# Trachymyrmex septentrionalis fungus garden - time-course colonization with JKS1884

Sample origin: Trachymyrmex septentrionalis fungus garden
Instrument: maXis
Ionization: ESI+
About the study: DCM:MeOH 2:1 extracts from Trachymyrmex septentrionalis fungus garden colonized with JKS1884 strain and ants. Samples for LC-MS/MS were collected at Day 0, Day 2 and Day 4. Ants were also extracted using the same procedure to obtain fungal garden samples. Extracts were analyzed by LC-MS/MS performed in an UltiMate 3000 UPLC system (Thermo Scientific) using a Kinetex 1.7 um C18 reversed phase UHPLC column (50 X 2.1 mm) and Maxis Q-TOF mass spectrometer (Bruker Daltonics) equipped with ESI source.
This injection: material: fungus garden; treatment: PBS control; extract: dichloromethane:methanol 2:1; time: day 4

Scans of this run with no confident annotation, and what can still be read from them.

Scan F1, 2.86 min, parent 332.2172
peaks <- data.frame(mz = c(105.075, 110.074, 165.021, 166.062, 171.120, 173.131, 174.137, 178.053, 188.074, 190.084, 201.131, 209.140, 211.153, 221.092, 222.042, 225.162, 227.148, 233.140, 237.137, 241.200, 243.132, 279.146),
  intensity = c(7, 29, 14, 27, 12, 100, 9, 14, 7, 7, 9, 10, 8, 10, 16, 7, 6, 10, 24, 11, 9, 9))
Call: The ion is C15H30N3O5+. This scan alone may not settle the call.

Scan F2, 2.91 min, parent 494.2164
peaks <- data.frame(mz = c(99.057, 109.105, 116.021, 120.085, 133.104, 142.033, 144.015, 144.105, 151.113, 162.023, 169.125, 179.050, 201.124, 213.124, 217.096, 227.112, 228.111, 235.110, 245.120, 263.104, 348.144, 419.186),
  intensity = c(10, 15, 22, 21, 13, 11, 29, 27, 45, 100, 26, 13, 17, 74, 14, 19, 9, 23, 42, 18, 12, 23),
  annotation = c(NA, NA, NA, "C5H14NS+", NA, "C6H8NOS+", "CH6NO7+", NA, "C10H15O+", "C5H8NO3S+", NA, NA, "C9H17N2O3+", "C10H17N2O3+", NA, NA, NA, "C12H15N2O3+", NA, "C13H15N2O4+", NA, "C18H31N2O7S+ loss of C2H5NO2"))
Call: Likely formula C20H35N3O9S ([M+H]+, ion C20H36N3O9S+).
Possible structures for C20H35N3O9S [M+H]+ (probability): 0.18 NC(CCC(=O)NC(CSC(CCCCCCCO)CC(=O)O)C(=O)NCC(=O)O)C(=O)O (in silico) | 0.82 other

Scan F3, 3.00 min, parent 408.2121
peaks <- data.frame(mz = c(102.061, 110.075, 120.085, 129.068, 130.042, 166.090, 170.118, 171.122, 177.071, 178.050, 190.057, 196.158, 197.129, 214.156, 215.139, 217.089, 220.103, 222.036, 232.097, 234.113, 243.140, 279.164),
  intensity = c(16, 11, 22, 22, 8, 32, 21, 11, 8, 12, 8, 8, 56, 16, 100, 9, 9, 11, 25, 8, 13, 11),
  annotation = c(NA, NA, NA, NA, NA, NA, "C9H16NO2+", NA, "C14H9+", "C9H8NO3+", NA, NA, "C10H17N2O2+", "C10H20N3O2+", "C10H19N2O3+", NA, NA, NA, "C13H14NO3+", "C13H16NO3+", "C16H19O2+", "C19H21NO+•"))
Call: Likely formula C20H29N3O6 ([M+H]+, ion C20H30N3O6+).
Possible structures for C20H29N3O6 [M+H]+ (probability): 0.14 Glu-Ile-Phe, CCC(C)C(NC(=O)C(N)CCC(=O)O)C(=O)NC(Cc1ccccc1)C(=O)O | 0.05 CC(C)C(NC(=O)C(N)CCCC(=O)O)C(=O)NC(Cc1ccccc1)C(=O)O (in silico) | 0.04 Glu-Leu-Phe, CC(C)CC(NC(=O)C(N)CCC(=O)O)C(=O)NC(Cc1ccccc1)C(=O)O | 0.77 other

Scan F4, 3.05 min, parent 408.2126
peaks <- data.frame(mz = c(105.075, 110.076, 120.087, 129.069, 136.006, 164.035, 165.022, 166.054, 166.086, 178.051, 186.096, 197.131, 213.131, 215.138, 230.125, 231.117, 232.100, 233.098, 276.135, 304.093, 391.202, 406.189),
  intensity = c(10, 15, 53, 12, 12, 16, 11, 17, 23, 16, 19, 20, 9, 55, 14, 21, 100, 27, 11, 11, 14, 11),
  annotation = c(NA, NA, NA, NA, NA, "C8H6NO3+", NA, "C11H6N2+•", "C9H12NO2+", "C9H8NO3+", NA, "C10H17N2O2+", NA, NA, NA, "C18H15+", "C13H14NO3+", "C17H13O+", "C14H18N3O3+", NA, NA, NA))
Call: Likely formula C20H29N3O6 ([M+H]+, ion C20H30N3O6+). This scan alone may not settle the call.
Possible structures for C20H29N3O6 [M+H]+ (probability): 0.12 Glu-Ile-Phe, CCC(C)C(NC(=O)C(N)CCC(=O)O)C(=O)NC(Cc1ccccc1)C(=O)O | 0.08 Glu-Leu-Phe, CC(C)CC(NC(=O)C(N)CCC(=O)O)C(=O)NC(Cc1ccccc1)C(=O)O | 0.03 CC(C)C(NC(=O)C(N)CCCC(=O)O)C(=O)NC(Cc1ccccc1)C(=O)O (in silico) | 0.77 other

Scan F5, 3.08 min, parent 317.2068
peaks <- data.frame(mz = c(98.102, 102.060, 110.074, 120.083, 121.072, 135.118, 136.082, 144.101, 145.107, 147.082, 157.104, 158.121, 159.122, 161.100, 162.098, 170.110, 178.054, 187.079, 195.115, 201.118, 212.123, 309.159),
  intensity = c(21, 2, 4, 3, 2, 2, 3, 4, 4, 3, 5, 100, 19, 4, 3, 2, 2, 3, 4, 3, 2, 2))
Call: The ion is C15H29N2O5+. This scan alone may not settle the call. Much of the strong signal is not assigned to this ion.

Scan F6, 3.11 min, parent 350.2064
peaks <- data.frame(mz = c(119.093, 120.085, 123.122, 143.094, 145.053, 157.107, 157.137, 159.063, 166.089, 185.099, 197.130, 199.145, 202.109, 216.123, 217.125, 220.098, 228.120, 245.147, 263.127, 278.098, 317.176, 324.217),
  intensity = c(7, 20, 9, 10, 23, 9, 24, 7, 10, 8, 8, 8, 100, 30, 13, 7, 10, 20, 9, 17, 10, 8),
  annotation = c(NA, NA, NA, NA, "C9H7NO+•", NA, NA, NA, NA, NA, "C10H17N2O2+", "C10H19N2O2+", "C9H16NO4+", "C10H18NO4+", NA, "C12H14NO3+", NA, NA, NA, NA, NA, NA))
Call: Tentative composition C18H28N3O4+. This scan alone may not settle the call.
Possible structures for C18H27N3O4 [M+H]+ (probability): 0.09 Ala-Phe-Leu, CC(C)CC(NC(=O)C(Cc1ccccc1)NC(=O)C(C)N)C(=O)O | 0.05 Ala-Phe-Ile, CCC(C)C(NC(=O)C(Cc1ccccc1)NC(=O)C(C)N)C(=O)O | 0.86 other

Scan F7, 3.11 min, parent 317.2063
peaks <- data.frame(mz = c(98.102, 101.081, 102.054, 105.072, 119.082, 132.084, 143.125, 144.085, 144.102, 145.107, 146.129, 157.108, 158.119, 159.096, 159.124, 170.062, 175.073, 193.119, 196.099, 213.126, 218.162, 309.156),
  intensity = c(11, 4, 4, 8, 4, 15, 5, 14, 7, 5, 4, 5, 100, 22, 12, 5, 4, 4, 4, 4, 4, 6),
  annotation = c(NA, NA, NA, NA, "C4H11N2O2+", NA, NA, NA, "C7H14NO2+", NA, NA, NA, "C8H16NO2+", NA, NA, "C11H8NO+", "C6H11N2O4+", "C7H17N2O4+", NA, NA, NA, NA))
Call: Tentative composition C15H29N2O5+.

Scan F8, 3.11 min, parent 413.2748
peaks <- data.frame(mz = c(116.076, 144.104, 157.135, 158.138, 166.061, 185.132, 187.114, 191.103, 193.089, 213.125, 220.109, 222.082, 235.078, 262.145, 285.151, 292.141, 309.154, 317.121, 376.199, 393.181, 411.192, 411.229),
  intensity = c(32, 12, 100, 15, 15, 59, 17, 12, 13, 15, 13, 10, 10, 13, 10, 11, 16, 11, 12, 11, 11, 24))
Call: Tentative composition C20H37N4O5+.
